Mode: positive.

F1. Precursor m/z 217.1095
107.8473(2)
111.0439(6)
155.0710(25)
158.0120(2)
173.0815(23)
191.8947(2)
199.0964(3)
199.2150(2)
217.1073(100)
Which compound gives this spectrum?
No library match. No confident formula. Low-mass fragments fit 173.0815 C8H13O4+, 155.0710 C8H11O3+. Observed at 0.9 min.

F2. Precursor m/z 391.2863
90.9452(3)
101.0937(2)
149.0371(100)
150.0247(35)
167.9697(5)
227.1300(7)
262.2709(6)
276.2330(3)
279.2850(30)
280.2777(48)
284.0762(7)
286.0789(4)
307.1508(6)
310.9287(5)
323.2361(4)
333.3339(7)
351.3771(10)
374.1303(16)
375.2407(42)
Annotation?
Ion formula probably C24H39O4+. This scan alone may not settle the call. Observed at 1.1 min.

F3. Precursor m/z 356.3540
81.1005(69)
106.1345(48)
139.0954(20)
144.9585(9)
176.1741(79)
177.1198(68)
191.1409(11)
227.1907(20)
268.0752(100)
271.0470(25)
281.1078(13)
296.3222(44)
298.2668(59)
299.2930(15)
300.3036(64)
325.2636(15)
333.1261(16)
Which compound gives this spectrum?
Ion formula probably C22H46NO2+. This scan alone may not settle the call. Some main peaks are unassigned, so the spectrum may be mixed. Observed at 1.1 min.

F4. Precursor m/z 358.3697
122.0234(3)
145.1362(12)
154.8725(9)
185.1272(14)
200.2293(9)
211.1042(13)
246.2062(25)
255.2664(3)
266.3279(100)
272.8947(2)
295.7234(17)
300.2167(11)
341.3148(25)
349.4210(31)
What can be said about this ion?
Ion formula probably C22H48NO2+. This scan alone may not settle the call. Some main peaks are unassigned, so the spectrum may be mixed. Observed at 1.2 min.

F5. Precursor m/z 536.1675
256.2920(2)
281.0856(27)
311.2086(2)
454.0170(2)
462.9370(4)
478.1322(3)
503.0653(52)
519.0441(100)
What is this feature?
Reads as siloxane background ion. This scan alone may not settle the call. Observed at 1.3 min.

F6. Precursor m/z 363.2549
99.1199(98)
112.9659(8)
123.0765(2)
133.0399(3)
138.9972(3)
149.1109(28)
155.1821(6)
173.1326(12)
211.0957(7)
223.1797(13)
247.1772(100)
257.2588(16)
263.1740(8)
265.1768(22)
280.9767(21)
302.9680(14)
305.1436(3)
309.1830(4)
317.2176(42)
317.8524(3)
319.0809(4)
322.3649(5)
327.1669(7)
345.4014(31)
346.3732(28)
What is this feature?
Ion formula probably C22H35O4+. This scan alone may not settle the call. Some main peaks are unassigned, so the spectrum may be mixed. Observed at 1.4 min.

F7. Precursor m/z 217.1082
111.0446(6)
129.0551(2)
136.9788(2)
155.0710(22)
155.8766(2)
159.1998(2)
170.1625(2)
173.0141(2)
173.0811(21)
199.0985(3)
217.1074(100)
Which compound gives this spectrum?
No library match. Candidate ion formulas, none certain: C10H17O5+, score 0.85. The first would be C10H16O5 as [M+H]+. Assuming C10H17O5+: fragments: 173.0811 C8H13O4+, 155.0710 C8H11O3+, 129.0551 C6H9O3+, 111.0446 C6H7O2+. Precursor loses H2O to 199.0985. Observed at 1.4 min.

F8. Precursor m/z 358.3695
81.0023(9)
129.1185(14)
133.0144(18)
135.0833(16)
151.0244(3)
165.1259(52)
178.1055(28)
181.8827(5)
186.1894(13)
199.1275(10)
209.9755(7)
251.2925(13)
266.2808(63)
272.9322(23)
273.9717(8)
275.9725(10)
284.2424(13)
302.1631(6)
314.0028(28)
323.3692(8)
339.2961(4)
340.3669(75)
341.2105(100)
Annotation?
Ion formula probably C22H48NO2+. This scan alone may not settle the call. Some main peaks are unassigned, so the spectrum may be mixed. Observed at 1.6 min.

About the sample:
Sample origin: Homo sapiens
MS platform: LTQ Orbitrap Velos
Study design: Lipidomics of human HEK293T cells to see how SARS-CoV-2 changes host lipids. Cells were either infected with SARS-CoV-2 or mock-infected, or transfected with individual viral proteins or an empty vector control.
Run details: material: cells; treatment: viral protein NSP10 plasmid; strain: HEK293T; time: 48 h
Title: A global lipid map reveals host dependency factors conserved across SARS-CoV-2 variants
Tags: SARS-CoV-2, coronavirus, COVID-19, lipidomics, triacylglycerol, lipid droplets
